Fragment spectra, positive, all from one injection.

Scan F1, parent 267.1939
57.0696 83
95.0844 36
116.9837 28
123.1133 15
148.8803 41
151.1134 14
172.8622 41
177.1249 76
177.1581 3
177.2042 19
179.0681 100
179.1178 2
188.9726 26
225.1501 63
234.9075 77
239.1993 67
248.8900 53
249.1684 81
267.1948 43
Neutral losses: CO to 239.1993. tR 15.4 min.

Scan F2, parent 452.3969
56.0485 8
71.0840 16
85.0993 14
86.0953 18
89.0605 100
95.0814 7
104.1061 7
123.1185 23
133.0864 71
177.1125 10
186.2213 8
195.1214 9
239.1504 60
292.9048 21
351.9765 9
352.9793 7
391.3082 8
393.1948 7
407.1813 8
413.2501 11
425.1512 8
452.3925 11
Main product ions: 239.1504 C10H23O6+, 195.1214 C8H19O5+, 123.1185 C9H15+, 71.0840 C5H11+. Best ion formula, uncertain: C24H54NO6+. tR 15.4 min.
Structure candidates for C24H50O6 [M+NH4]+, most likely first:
  CCCCCCCCCCCCCCOCCOCCOCCOCCOCCO 44%
  CCCCCCCOCCOCCOCCOCCOCCOCCCCCCC 5%
  other 51%

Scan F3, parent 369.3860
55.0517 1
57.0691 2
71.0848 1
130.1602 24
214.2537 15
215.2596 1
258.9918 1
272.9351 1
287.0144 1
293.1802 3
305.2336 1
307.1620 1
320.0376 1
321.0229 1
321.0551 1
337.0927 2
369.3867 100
Ion formula C23H49N2O+; adduct and structure open. This scan alone may not settle the call. tR 15.4 min.
Structure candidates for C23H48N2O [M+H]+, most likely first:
  Stearamidopropyl dimethylamine, CCCCCCCCCCCCCCCCCC(=O)NCCCN(C)C 6%
  1-octyl-3-tetradecylurea, CCCCCCCCCCCCCCNC(=O)NCCCCCCCC 4%
  other 90%

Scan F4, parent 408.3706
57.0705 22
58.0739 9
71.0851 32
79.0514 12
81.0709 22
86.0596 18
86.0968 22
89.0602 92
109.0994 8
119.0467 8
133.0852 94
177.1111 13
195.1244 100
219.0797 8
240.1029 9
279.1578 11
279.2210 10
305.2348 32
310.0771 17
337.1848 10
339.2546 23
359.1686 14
Fragment formulas: 195.1244 C8H19O5+, 71.0851 C5H11+. Best ion formula, uncertain: C22H50NO5+. tR 15.3 min.

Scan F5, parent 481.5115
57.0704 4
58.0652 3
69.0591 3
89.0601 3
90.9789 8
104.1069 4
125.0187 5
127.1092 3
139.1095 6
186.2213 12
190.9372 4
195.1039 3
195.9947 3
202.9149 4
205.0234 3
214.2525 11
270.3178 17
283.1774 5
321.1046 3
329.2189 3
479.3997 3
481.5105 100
Unassigned. tR 15.4 min.

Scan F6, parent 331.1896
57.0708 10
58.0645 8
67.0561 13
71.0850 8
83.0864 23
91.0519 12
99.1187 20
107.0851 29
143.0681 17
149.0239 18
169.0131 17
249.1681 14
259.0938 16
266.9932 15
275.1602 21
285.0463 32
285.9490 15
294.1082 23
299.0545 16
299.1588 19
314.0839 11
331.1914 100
Best ion formula, uncertain: C18H28NaO4+. This scan alone may not settle the call. tR 15.3 min.

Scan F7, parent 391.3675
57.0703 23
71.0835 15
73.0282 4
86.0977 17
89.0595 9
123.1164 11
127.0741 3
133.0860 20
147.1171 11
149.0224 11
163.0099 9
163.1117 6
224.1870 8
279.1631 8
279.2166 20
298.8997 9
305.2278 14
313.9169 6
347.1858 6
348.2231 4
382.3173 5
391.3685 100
Ion formula C23H48N2NaO+; adduct and structure open. This ion alone may not settle the call. tR 15.3 min.

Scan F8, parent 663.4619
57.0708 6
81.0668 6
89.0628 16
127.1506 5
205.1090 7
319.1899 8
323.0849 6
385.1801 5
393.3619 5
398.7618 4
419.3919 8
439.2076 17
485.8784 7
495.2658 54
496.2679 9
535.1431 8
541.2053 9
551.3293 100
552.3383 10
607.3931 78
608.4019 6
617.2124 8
Tentatively Tris(2,4-di-tert-butylphenyl)phosphate, CC(C)(C)c1ccc(OP(=O)(Oc2ccc(C(C)(C)C)cc2C(C)(C)C)Oc2ccc(C(C)(C)C)cc2C(C)(C)C)c(C(C)(C)C)c1 (C42H63O4P, [M+H]+). This scan alone may not settle the call. tR 15.4 min.
Structure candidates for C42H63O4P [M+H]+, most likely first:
  Tris(2,4-di-tert-butylphenyl)phosphate, CC(C)(C)c1ccc(OP(=O)(Oc2ccc(C(C)(C)C)cc2C(C)(C)C)Oc2ccc(C(C)(C)C)cc2C(C)(C)C)c(C(C)(C)C)c1 65%
  other 35%

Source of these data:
Instrument: 6545 Q-TOF LC/MS
Run type: blank
Data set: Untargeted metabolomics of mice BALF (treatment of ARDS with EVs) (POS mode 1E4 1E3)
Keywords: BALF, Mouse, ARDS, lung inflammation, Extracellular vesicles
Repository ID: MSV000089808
